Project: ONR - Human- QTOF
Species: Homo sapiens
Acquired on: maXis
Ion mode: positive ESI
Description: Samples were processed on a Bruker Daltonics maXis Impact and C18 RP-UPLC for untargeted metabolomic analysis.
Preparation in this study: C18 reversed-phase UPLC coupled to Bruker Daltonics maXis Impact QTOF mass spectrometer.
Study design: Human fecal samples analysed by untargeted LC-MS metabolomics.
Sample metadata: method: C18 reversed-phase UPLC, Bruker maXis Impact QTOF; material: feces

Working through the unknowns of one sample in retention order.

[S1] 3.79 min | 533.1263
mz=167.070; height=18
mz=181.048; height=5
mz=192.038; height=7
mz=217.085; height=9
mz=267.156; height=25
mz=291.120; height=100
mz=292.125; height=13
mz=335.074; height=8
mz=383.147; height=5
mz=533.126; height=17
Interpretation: Ion formula probably C23H26NaO13+.
Fragment ions: m/z 167.070 C9H11O3+; m/z 217.085 C13H13O3+; m/z 291.120 C14H20NaO5+; m/z 335.074 C14H16NaO8+; m/z 533.126 C23H26NaO13+ precursor

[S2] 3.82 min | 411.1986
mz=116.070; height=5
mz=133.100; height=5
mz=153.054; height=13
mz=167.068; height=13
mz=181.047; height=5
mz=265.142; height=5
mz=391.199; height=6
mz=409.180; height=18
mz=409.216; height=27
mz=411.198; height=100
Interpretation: Neutral losses: C6H10O4 to 265.142. Low-mass fragments fit 153.054 C8H9O3+.

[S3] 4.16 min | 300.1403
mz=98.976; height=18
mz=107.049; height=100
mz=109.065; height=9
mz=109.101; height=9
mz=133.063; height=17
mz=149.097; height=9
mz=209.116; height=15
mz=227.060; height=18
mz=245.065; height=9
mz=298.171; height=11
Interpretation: Low-mass fragments fit 109.101 C8H13+, 109.065 C7H9O+, 107.049 C7H7O+.

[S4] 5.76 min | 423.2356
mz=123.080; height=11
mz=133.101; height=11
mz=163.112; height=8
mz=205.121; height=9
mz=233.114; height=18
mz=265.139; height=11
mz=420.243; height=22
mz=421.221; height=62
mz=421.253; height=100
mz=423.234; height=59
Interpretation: Low-mass fragments fit 163.112 C11H15O+, 133.101 C10H13+, 123.080 C8H11O+.

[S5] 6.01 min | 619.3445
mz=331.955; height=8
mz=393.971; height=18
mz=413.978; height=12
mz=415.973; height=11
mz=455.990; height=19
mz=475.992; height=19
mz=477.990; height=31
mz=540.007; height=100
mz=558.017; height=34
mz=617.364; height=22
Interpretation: Ion formula probably C33H48N4NaO6+. A better scan would help confirm this. Much of the strong signal is not assigned to this ion.

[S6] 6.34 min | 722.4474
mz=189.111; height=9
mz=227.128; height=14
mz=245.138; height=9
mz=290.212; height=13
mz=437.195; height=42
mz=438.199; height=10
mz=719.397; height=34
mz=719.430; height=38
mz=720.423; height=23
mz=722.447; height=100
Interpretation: Unassigned.

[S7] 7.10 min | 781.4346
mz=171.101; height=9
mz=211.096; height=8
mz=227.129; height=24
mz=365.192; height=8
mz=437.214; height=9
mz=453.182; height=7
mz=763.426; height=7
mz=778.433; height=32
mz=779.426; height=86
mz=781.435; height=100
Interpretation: No confident match or formula.

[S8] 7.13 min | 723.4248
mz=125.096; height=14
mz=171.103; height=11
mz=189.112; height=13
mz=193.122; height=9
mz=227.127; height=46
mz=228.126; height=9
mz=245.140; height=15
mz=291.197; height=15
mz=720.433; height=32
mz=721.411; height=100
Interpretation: Low-mass fragments fit 125.096 C8H13O+.

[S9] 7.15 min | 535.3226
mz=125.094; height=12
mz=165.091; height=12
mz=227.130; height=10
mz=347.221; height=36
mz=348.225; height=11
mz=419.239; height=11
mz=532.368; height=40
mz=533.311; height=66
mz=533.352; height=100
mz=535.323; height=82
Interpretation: Not annotated.

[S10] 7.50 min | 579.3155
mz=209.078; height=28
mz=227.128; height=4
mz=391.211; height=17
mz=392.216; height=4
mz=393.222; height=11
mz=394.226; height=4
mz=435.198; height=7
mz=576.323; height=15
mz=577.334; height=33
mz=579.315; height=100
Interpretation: Unassigned.

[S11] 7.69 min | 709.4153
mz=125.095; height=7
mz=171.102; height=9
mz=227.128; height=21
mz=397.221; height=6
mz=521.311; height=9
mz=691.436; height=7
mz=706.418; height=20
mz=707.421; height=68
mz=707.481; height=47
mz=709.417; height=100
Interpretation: Low-mass fragments fit 171.102 C9H15O3+.

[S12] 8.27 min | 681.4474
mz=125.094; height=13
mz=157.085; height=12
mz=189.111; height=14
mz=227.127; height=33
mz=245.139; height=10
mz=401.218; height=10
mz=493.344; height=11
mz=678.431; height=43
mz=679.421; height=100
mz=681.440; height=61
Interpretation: Unknown.

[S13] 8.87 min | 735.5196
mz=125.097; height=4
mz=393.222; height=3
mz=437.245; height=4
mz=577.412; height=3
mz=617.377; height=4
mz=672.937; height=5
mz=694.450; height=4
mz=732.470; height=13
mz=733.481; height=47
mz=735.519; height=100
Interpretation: Not annotated.

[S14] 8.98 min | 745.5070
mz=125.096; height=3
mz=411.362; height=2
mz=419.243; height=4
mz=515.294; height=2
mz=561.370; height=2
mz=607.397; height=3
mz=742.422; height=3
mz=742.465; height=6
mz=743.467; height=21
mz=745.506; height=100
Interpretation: Low-mass fragments fit 125.096 C8H13O+.
